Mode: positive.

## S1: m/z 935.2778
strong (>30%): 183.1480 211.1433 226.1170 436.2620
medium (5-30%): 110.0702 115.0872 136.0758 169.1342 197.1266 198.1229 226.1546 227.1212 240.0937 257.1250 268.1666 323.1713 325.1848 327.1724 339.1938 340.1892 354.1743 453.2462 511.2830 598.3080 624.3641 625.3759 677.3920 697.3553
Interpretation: By mass alone: 169.1342 C9H17N2O+, 136.0758 C8H10NO+, 115.0872 C5H11N2O+. Possible markers: 136.0758 (tyrosine immonium). Formula: undetermined. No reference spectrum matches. Retention 298 s.

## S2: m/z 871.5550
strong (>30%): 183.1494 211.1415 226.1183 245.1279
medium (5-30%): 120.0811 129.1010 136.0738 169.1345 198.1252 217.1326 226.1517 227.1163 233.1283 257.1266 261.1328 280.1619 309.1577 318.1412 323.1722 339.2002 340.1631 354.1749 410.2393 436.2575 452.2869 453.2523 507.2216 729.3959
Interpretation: By mass alone: 120.0811 C8H10N+. Possible markers: 120.0811 (phenylalanine immonium). Formula: undetermined. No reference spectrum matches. Retention 306 s.

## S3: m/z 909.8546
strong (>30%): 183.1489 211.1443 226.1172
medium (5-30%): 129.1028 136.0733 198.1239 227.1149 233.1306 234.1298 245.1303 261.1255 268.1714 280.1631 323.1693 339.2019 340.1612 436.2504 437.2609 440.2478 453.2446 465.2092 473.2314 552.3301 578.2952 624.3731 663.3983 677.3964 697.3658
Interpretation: By mass alone: 129.1028 C6H13N2O+. Formula: undetermined. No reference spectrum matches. Retention 307 s.

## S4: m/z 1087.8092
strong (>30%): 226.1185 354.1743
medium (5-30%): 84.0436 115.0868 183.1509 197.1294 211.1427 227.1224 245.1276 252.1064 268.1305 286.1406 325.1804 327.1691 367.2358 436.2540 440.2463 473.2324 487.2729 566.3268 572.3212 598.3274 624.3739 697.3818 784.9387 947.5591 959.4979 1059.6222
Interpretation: By mass alone: 115.0868 C5H11N2O+, 84.0436 C4H6NO+. Formula: undetermined. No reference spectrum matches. Retention 320 s.

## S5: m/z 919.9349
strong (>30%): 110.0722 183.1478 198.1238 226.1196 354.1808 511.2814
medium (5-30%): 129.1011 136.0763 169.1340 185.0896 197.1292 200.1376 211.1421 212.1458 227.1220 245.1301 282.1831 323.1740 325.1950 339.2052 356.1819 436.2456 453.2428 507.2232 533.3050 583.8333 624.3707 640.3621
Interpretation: By mass alone: 169.1340 C9H17N2O+, 136.0763 C8H10NO+. Possible markers: 136.0763 (tyrosine immonium). Formula: undetermined. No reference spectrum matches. Retention 321 s.

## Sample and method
Source: Homo sapiens
Acquired on: maXis
Run details: clinical group: healthy; extract: methanol-water (4:1); material: breast milk; method: positive ESI, C18 RP-UPLC, maXis Impact, 10 uL injection
